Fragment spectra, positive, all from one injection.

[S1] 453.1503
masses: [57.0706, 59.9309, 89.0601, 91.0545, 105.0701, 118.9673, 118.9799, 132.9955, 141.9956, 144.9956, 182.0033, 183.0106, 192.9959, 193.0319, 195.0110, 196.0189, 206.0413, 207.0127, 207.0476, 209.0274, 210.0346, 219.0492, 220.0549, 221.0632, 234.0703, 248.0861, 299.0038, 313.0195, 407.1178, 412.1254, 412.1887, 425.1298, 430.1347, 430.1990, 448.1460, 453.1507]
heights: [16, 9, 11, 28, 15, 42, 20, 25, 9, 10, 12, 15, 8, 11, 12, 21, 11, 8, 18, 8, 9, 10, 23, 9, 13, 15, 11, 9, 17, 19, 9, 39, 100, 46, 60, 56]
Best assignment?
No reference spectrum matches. No formula scored well. Small ions: 105.0701 C8H9+, 91.0545 C7H7+, 89.0601 C4H9O2+, 57.0706 C4H9+. Commonly read as 91.0545 (benzyl or tropylium), though other structures fit. Elutes at 346 s.

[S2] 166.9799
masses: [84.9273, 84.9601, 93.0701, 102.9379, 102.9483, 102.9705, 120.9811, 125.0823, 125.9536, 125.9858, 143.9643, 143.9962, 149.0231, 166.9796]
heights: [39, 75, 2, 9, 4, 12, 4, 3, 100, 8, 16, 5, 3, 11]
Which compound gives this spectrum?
Reads as inorganic or metal-containing ion. Estimated probability 0.80. Elutes at 346 s.

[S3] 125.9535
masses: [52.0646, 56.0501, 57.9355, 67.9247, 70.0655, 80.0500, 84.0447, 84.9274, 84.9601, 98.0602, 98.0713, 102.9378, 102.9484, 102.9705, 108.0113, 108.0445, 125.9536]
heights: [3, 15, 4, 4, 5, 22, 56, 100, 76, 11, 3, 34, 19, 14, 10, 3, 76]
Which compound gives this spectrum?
Reads as inorganic or metal-containing ion. Estimated probability 0.80. Elutes at 346 s.

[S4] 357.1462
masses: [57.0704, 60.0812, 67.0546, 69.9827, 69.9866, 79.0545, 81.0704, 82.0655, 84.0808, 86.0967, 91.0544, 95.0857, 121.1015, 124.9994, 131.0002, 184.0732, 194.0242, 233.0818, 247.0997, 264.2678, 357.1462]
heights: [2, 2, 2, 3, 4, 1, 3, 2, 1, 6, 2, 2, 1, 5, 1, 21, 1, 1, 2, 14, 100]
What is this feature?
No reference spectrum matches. No formula scored well. Small ions: 121.1015 C9H13+, 95.0857 C7H11+, 91.0544 C7H7+, 86.0967 C5H12N+, 84.0808 C5H10N+, 82.0655 C5H8N+, 81.0704 C6H9+, 79.0545 C6H7+, 67.0546 C5H7+, 60.0812 C3H10N+, 57.0704 C4H9+. Elutes at 347 s.

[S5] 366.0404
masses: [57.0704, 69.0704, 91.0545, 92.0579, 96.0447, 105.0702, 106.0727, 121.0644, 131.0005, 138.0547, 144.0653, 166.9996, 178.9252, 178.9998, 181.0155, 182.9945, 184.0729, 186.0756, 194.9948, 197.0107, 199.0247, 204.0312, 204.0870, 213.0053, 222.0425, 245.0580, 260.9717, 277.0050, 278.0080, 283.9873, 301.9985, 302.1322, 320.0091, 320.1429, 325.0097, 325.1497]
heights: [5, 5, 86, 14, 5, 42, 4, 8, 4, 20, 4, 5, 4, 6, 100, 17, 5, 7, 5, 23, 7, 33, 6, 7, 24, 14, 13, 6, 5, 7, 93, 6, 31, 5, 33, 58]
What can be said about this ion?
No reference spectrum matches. No formula scored well. Small ions: 105.0702 C8H9+, 91.0545 C7H7+. Commonly read as 91.0545 (benzyl or tropylium), though other structures fit. Elutes at 347 s.

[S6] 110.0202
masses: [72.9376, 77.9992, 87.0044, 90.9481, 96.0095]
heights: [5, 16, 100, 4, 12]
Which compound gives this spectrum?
Likely magnesium adduct ion: MgC2H4N3O+. A better scan would help confirm this. Estimated probability 0.90. Elutes at 347 s.

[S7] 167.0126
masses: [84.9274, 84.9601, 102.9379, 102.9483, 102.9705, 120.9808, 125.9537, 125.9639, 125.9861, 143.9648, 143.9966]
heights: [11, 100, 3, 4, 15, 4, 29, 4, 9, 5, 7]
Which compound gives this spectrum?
Reads as inorganic or metal-containing ion. Estimated probability 0.80. Elutes at 349 s.

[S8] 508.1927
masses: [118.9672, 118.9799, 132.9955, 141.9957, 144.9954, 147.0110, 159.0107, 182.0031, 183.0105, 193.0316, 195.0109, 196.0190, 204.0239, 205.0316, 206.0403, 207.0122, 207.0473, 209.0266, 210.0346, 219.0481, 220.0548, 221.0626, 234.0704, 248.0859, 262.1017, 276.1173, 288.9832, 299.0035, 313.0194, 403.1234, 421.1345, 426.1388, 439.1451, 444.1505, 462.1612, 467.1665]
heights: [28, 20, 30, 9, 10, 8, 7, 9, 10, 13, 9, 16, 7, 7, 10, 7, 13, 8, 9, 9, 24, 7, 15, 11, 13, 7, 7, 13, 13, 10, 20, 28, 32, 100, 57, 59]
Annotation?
Likely iron adduct ion: FeC17H39N3O9Na+. Estimated probability 0.81. Elutes at 349 s.

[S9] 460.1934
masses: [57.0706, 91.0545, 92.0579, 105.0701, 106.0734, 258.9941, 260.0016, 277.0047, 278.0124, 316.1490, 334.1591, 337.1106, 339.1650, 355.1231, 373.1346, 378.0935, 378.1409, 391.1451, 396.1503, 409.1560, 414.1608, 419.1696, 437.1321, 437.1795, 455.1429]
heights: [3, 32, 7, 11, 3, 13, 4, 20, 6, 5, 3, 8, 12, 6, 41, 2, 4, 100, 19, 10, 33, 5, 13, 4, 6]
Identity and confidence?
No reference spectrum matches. No formula scored well. Small ions: 105.0701 C8H9+, 91.0545 C7H7+. Commonly read as 91.0545 (benzyl or tropylium), though other structures fit. Elutes at 349 s.

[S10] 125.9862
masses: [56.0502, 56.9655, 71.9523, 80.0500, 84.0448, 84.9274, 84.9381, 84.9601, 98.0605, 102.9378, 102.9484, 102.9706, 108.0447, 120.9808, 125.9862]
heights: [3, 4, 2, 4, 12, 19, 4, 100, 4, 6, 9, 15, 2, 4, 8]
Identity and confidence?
Likely calcium adduct ion: CaC3H4NO2+. Estimated probability 0.65. Elutes at 350 s.

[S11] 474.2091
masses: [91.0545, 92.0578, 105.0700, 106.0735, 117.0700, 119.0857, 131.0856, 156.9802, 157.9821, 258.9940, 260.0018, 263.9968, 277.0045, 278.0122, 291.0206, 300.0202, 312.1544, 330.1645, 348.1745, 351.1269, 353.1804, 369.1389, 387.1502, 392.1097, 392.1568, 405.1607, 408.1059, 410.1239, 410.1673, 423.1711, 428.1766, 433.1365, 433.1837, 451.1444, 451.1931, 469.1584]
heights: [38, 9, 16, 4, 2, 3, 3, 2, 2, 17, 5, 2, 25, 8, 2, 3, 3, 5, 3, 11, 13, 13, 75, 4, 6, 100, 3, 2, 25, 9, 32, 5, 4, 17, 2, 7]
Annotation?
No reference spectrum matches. No formula scored well. Small ions: 105.0700 C8H9+, 91.0545 C7H7+. Commonly read as 91.0545 (benzyl or tropylium), though other structures fit. Elutes at 350 s.

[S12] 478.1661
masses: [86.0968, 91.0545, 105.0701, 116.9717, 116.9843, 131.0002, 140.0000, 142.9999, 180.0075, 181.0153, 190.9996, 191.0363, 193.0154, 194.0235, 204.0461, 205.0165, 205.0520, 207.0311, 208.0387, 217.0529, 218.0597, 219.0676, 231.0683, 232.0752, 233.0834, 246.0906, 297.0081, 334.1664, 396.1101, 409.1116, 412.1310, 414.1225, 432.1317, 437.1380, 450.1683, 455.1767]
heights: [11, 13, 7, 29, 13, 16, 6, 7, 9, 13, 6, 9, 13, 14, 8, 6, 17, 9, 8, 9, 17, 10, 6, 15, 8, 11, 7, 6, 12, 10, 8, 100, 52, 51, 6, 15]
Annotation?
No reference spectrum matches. No formula scored well. Small ions: 105.0701 C8H9+, 91.0545 C7H7+, 86.0968 C5H12N+. Elutes at 351 s.

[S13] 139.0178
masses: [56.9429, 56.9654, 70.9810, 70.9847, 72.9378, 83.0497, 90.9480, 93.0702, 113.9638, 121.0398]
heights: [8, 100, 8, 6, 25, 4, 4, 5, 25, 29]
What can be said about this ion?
Likely calcium adduct ion: CaC4H7N2O+. Estimated probability 0.92. Elutes at 351 s.

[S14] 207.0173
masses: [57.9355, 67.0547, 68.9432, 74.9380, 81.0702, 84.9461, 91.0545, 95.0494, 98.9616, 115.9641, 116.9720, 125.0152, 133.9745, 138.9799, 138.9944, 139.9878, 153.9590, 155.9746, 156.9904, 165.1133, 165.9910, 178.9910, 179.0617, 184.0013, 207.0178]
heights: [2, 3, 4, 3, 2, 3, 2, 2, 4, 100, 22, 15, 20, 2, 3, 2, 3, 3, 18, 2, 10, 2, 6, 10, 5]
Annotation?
Reads as inorganic or metal-containing ion. Estimated probability 0.80. Elutes at 351 s.

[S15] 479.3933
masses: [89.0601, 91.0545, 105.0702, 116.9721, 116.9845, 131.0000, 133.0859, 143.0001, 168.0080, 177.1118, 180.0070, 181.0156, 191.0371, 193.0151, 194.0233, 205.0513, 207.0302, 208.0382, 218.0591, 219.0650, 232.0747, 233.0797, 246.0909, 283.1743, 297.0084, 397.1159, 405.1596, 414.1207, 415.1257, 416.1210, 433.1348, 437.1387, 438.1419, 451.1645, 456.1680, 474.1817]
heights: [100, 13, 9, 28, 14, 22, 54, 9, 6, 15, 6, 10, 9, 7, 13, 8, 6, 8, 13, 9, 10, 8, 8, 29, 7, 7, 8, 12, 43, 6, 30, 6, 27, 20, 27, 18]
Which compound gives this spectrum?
C26H55O7+; most likely C26H54O7 as [M+H]+. No structure assigned. Much of the strong signal is not assigned to this ion. Elutes at 352 s.

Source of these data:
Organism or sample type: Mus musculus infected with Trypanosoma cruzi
MS platform: q-exactive plus
Run details: treatment: Trypanosoma cruzi infection; health: chronic Chagas disease; material: left ventricle, inner wall
Project: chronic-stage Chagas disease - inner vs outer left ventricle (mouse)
